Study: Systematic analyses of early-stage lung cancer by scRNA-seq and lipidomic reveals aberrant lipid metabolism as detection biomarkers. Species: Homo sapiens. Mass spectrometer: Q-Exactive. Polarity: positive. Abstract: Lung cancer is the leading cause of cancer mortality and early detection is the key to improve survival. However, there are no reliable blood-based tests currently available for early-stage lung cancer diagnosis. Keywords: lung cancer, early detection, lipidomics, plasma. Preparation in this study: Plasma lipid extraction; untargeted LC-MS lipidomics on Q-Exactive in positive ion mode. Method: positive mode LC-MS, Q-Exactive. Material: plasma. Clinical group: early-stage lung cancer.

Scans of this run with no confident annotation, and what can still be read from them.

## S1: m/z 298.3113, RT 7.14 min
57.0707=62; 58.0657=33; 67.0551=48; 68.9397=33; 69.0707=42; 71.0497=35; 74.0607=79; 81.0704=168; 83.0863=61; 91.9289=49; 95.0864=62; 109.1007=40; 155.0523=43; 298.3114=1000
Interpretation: C19H40NO+; most likely C19H39NO as [M+H]+. No structure assigned.
Peak assignments: 57.0707 C4H9+; 58.0657 C3H8N+; 67.0551 C5H7+; 69.0707 C5H9+; 71.0497 C4H7O+; 74.0607 C3H8NO+; 81.0704 C6H9+; 83.0863 C6H11+; 95.0864 C7H11+; 109.1007 C8H13+; 298.3114 C19H40NO+ (precursor)

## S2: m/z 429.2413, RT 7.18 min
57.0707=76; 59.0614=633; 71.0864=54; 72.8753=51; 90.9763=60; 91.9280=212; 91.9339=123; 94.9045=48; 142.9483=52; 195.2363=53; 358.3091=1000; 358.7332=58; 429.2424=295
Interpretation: Best ion formula, uncertain: C24H38KO4+. This scan alone may not settle the call. Some main peaks are unassigned, so the spectrum may be mixed.

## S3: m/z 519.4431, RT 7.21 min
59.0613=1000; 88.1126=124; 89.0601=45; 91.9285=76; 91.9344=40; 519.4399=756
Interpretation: Low-mass fragments fit 88.1126 C5H14N+, 59.0613 C2H7N2+.
